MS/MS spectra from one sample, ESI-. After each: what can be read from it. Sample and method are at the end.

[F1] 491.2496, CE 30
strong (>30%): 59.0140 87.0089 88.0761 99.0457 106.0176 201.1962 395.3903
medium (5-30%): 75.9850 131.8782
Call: Best ion formula, uncertain: C23H39O11-. This ion alone may not settle the call. Some main peaks are unassigned, so the spectrum may be mixed. The spectrum may be mixed. RT 15.4 min.

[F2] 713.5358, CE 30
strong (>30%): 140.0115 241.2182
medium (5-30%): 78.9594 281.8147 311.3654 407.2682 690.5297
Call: Best ion formula, uncertain: C44H73O7-. A better scan would help confirm this. Confidence 0.71. RT 15.4 min.
Fragment ions: 140.0115: C6H4O4-•; 241.2182: C15H29O2-

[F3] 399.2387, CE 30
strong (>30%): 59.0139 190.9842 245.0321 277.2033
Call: Best ion formula, uncertain: C21H35O7-. Confidence 0.85. The spectrum may be mixed. RT 15.4 min.
Fragment ions: 59.0139: C2H3O2-

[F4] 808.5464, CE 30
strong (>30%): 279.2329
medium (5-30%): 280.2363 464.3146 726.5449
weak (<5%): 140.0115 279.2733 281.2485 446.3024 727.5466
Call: Formula: undetermined. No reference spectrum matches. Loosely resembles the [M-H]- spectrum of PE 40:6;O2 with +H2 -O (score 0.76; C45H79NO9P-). RT 15.4 min.

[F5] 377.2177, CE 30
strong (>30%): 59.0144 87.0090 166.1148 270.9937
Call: Best ion formula, uncertain: C18H33O8-. Confidence 0.85. The spectrum may be mixed. RT 15.4 min.
Fragment ions: 59.0144: C2H3O2-; 87.0090: C3H3O3-

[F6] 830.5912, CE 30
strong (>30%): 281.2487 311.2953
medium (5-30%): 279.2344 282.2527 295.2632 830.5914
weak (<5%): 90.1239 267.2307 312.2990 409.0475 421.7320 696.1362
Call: Best ion formula, uncertain: C45H85NO10P-. A better scan would help confirm this. Confidence 0.74. RT 15.5 min.
Fragment ions: 281.2487: C18H33O2-; 311.2953: C20H39O2-; 830.5914: C45H85NO10P- (precursor)

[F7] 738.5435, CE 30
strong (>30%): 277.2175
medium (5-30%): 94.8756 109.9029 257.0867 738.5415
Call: Probably PC O-34:4, C42H78NO7P, as [M-H]-. Confidence 0.72. RT 15.5 min.
Fragment ions: 277.2175: C18H29O2-; 738.5415: C42H77NO7P- (precursor)

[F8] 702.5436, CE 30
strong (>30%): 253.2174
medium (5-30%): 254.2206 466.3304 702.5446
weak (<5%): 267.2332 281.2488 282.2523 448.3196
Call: Likely formula C39H78NO7P ([M-H]-, ion C39H77NO7P-). Confidence 0.99. RT 15.4 min.
Fragment ions: 253.2174: C16H29O2-; 466.3304: C23H49NO6P-; 702.5446: C39H77NO7P- (precursor)

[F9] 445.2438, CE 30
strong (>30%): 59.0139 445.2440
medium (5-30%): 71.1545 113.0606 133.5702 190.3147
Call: Best ion formula, uncertain: C22H37O9-. Confidence 0.75. The spectrum may be mixed. RT 15.5 min.
Fragment ions: 59.0139: C2H3O2-; 113.0606: C6H9O2-; 445.2440: C22H37O9- (precursor)

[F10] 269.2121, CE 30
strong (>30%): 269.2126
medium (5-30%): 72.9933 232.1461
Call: Best ion formula, uncertain: C16H29O3-. A better scan would help confirm this. Confidence 0.88. The spectrum may be mixed. RT 15.5 min.
Fragment ions: 72.9933: C2HO3-; 269.2126: C16H29O3- (precursor)

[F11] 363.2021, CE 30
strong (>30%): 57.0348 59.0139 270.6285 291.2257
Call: Best ion formula, uncertain: C17H31O8-. Confidence 0.90. RT 15.5 min.
Fragment ions: 57.0348: C3H5O-; 59.0139: C2H3O2-

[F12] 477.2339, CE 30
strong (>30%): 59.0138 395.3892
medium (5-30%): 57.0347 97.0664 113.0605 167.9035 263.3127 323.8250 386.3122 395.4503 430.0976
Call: Best ion formula, uncertain: C22H37O11-. A better scan would help confirm this. Some main peaks are unassigned, so the spectrum may be mixed. The spectrum may be mixed. RT 15.4 min.

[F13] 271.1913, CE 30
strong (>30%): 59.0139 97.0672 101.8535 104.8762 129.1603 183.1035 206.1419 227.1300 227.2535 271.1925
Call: Best ion formula, uncertain: C15H27O4-. The spectrum may be mixed. RT 15.5 min.

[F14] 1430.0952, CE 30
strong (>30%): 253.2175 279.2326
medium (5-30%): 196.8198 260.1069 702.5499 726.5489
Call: Best ion formula, uncertain: C80H155N2O14P2-. RT 15.5 min.
Fragment ions: 253.2175: C16H29O2-; 279.2326: C18H31O2-

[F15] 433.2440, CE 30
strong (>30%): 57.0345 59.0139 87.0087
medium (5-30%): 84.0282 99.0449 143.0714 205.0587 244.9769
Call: Best ion formula, uncertain: C21H37O9-. Confidence 0.62. The spectrum may be mixed. RT 15.4 min.
Fragment ions: 57.0345: C3H5O-; 59.0139: C2H3O2-; 87.0087: C3H3O3-; 99.0449: C5H7O2-; 143.0714: C7H11O3-

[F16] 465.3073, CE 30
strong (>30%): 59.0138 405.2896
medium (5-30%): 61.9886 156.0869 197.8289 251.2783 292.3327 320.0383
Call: Ranked ion formulas (unconfirmed): C24H41N4O5-, score 0.14. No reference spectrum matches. The spectrum may be mixed. RT 15.4 min.

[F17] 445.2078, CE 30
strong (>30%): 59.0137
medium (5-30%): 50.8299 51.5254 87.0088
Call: The ion is C21H33O10-. This ion alone may not settle the call. Confidence 0.95. The spectrum may be mixed. RT 15.4 min.
Fragment ions: 59.0137: C2H3O2-; 87.0088: C3H3O3-

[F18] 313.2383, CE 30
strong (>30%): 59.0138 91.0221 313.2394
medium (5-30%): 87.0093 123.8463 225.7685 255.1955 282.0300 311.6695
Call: The ion is C18H33O4-. A better scan would help confirm this. Confidence 0.94. The spectrum may be mixed. RT 15.4 min.
Fragment ions: 59.0138: C2H3O2-; 87.0093: C3H3O3-; 313.2394: C18H33O4- (precursor)

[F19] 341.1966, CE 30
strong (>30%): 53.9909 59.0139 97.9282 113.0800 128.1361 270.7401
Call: Best ion formula, uncertain: C18H29O6-. The spectrum may be mixed. RT 15.4 min.

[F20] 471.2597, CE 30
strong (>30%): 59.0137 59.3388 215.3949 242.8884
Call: Best ion formula, uncertain: C24H39O9-. This ion alone may not settle the call. Confidence 0.69. The spectrum may be mixed. RT 15.4 min.
Fragment ions: 59.0137: C2H3O2-

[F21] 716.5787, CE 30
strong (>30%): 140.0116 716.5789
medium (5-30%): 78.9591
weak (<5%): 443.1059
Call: A weak lead: PE-Cer 38:1;O2, C40H81N2O6P, [M-H]-. The selected precursor is its M+1 isotope peak. Confidence 0.66. RT 15.5 min.

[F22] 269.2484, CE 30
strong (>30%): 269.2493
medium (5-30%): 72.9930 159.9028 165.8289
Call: Best ion formula, uncertain: C17H33O2-. May be an in-source fragment. The spectrum may be mixed. RT 15.5 min.

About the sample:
Source: Caenorhabditis elegans
Mass spectrometer: Thermo Orbitrap ID-X Tribrid
Preparation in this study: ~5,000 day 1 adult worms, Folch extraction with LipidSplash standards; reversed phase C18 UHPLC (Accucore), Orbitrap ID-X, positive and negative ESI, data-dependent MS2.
Medium: NGM plates with OP50, 51 mM NaCl
Method: negative mode lipidomics, C18
Material: whole worms (day 1 adults)
Genotype: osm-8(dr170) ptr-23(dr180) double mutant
Time: day 1 adult
Title: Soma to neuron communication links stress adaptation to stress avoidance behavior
